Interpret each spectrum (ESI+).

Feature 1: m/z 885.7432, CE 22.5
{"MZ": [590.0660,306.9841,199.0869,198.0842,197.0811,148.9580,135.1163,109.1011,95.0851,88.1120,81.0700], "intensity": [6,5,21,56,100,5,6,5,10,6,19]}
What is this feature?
Fragments with one fitting formula: 135.1163 C10H15+, 109.1011 C8H13+, 95.0851 C7H11+, 88.1120 C5H14N+, 81.0700 C6H9+. No confident formula. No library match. tR 12.8 min.

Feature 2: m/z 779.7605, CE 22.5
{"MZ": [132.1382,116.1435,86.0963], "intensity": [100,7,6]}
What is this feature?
Fragments with one fitting formula: 132.1382 C7H18NO+, 116.1435 C7H18N+, 86.0963 C5H12N+. No confident formula. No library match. tR 11.4 min.

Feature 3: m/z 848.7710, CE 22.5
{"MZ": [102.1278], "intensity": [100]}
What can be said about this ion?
Best ion formula, uncertain: C53H102NO6+. tR 12.8 min.

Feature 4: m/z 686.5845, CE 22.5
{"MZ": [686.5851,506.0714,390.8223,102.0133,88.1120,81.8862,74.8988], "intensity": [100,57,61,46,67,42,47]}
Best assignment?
Composition C42H81KNO3+; not identified further. Another ion of the same compound would help confirm this. Some main peaks are unassigned, so the spectrum may be mixed. tR 11.4 min.

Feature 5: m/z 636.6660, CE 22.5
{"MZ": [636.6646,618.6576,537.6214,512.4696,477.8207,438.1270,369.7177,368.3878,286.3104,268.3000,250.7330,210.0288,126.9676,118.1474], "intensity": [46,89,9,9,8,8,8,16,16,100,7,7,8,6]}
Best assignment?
Tentatively N-[(2S,3R)-3-hydroxyoctadecan-2-yl]tetracosanamide, CCCCCCCCCCCCCCCCCCCCCCCC(=O)NC(C)C(O)CCCCCCCCCCCCCCC or a related isomer (C42H85NO2, [M+H]+). tR 12.8 min.
Assigned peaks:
- 636.6646 precursor
- 618.6576 C42H84NO+
- 368.3878 C24H50NO+
- 286.3104 C18H40NO+
- 268.3000 C18H38N+
Candidates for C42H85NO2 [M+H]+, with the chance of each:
- 0.51 N-[(2S,3R)-3-hydroxyoctadecan-2-yl]tetracosanamide, CCCCCCCCCCCCCCCCCCCCCCCC(=O)NC(C)C(O)CCCCCCCCCCCCCCC
- 0.05 N-(1-hydroxyoctadecan-2-yl)tetracosanamide, CCCCCCCCCCCCCCCCCCCCCCCC(=O)NC(CO)CCCCCCCCCCCCCCCC
- 0.44 something else

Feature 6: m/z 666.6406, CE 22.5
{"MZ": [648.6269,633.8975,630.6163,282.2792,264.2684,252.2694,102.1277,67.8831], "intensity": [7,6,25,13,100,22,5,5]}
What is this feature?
Tentatively the lipid Cer 42:1;O3 (C42H83NO4, [M+H]+). tR 11.8 min.
Assigned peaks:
- 648.6269 C42H82NO3+
- 630.6163 C42H80NO2+
- 282.2792 C18H36NO+
- 264.2684 C18H34N+
- 252.2694 C17H34N+
- 102.1277 C6H16N+

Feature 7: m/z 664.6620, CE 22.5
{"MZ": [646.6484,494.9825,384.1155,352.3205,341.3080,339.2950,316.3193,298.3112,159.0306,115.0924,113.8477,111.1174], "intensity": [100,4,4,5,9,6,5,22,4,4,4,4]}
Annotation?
Tentatively the lipid Cer 43:1;O2 (C43H85NO3, [M+H]+). tR 11.9 min.
Assigned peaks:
- 646.6484 C43H84NO2+
- 352.3205 C22H42NO2+
- 316.3193 C19H42NO2+
- 298.3112 C19H40NO+
- 111.1174 C8H15+

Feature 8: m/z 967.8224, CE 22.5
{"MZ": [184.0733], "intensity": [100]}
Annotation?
Best ion formula, uncertain: C57H112N2O7P+. tR 12.6 min.
Assigned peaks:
- 184.0733 C5H15NO4P+

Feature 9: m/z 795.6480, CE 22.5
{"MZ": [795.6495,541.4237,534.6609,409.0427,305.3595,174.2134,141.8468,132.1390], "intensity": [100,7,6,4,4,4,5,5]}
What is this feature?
Composition C49H88NaO6+; not identified further. Another ion of the same compound would help confirm this. tR 12.9 min.

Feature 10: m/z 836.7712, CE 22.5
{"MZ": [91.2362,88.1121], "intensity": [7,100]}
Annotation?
Best ion formula, uncertain: C52H102NO6+. This scan alone may not settle the call. tR 13.3 min.

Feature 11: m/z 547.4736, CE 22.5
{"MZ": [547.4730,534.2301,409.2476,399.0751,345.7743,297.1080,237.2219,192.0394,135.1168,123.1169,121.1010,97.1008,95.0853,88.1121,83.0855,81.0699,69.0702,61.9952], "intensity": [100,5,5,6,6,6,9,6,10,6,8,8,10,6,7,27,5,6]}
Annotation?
Best ion formula, uncertain: C35H63O4+. tR 12.5 min.
Assigned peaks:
- 547.4730 precursor
- 237.2219 C16H29O+
- 135.1168 C10H15+
- 123.1169 C9H15+
- 121.1010 C9H13+
- 97.1008 C7H13+
- 95.0853 C7H11+
- 83.0855 C6H11+
- 81.0699 C6H9+
- 69.0702 C5H9+

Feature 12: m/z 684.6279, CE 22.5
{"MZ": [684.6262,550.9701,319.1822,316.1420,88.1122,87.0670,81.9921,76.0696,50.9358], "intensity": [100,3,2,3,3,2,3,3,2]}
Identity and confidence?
Composition C43H83NNaO3+; not identified further. Another ion of the same compound would help confirm this. tR 11.6 min.

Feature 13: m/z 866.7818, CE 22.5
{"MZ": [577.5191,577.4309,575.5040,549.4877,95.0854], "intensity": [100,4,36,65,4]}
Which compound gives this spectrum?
Best ion formula, uncertain: C53H104NO7+. tR 12.9 min.
Assigned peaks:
- 577.5191 C37H69O4+
- 549.4877 C35H65O4+
- 95.0854 C7H11+

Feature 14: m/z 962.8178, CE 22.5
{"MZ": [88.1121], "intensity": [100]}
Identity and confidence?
Best ion formula, uncertain: C62H108NO6+. tR 13.1 min.

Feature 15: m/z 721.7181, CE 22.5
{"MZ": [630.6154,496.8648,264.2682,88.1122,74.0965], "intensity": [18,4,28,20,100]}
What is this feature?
Fragments with one fitting formula: 88.1122 C5H14N+, 74.0965 C4H12N+. Tentative formulas, best first: C46H93N2O3+, score 0.27. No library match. tR 11.4 min.

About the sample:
Species: Homo sapiens
Instrument: Thermo Q Exactive Orbitrap
Study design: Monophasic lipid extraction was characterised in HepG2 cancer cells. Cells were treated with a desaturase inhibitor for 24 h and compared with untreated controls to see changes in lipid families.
Sample metadata: treatment: untreated control; strain: HepG2; material: HepG2 cells; method: Reversed phase; Acquity CSH C18 (100 x 2.1mm, 1.7um); time: 24 h
Study: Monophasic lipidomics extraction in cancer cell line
